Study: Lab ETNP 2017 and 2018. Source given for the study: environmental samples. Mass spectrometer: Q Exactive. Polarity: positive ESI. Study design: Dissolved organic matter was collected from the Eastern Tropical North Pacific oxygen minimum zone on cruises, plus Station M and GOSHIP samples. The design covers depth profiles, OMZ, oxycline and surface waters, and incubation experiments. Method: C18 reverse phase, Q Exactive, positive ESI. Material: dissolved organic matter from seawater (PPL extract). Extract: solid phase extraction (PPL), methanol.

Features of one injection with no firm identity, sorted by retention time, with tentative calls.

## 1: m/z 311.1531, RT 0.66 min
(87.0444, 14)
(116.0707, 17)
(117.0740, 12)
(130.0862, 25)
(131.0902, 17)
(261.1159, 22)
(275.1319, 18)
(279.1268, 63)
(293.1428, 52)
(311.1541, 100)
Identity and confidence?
Mass differences fit H2O to 293.1428, CH4O to 279.1268, 2 H2O to 275.1319. Tentative formulas, best first: C14H23N4O2S+ 0.67. Top candidate: [M+H]+ of C14H22N4O2S. Assuming C14H23N4O2S+: fragment formulas: 293.1428 C14H21N4OS+, 279.1268 C13H19N4OS+, 275.1319 C14H19N4S+, 261.1159 C13H17N4S+, 130.0862 C6H12NO2+, 117.0740 C6H13S+, 116.0707 C5H10NO2+, 87.0444 C4H7O2+. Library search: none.

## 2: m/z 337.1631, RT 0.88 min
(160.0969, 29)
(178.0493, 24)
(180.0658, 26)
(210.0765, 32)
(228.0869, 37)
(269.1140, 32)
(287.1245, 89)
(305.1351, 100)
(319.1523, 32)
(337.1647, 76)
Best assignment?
Mass differences fit H2O to 319.1523. Small ions: 160.0969 C7H14NO3+. Formula: undetermined. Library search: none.

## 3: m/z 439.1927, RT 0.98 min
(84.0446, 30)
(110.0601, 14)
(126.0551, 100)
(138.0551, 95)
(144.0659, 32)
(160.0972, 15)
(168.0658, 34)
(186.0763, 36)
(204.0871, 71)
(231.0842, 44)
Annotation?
[M+H]+ of C17H30N2O11; a weak lead is alpha-GalNpAc-(1->3)-GalpNAc-OMe, COC1OC(CO)C(O)C(OC2OC(CO)C(O)C(O)C2NC(C)=O)C1NC(C)=O or something close to it. Likely class: Organooxygen compounds.
Assigned peaks: 84.0446 C4H6NO+ | 110.0601 C6H8NO+ | 126.0551 C6H8NO2+ | 138.0551 C7H8NO2+ | 144.0659 C6H10NO3+ | 160.0972 C7H14NO3+ | 168.0658 C8H10NO3+ | 186.0763 C8H12NO4+ | 204.0871 C8H14NO5+
Chance of each structure for C17H30N2O11 [M+H]+: alpha-GalNpAc-(1->3)-GalpNAc-OMe, COC1OC(CO)C(O)C(OC2OC(CO)C(O)C(O)C2NC(C)=O)C1NC(C)=O 6% | COC1OC(CO)C(OC2OC(CO)C(O)C(O)C2NC(C)=O)C(O)C1NC(C)=O 6% | other 88%
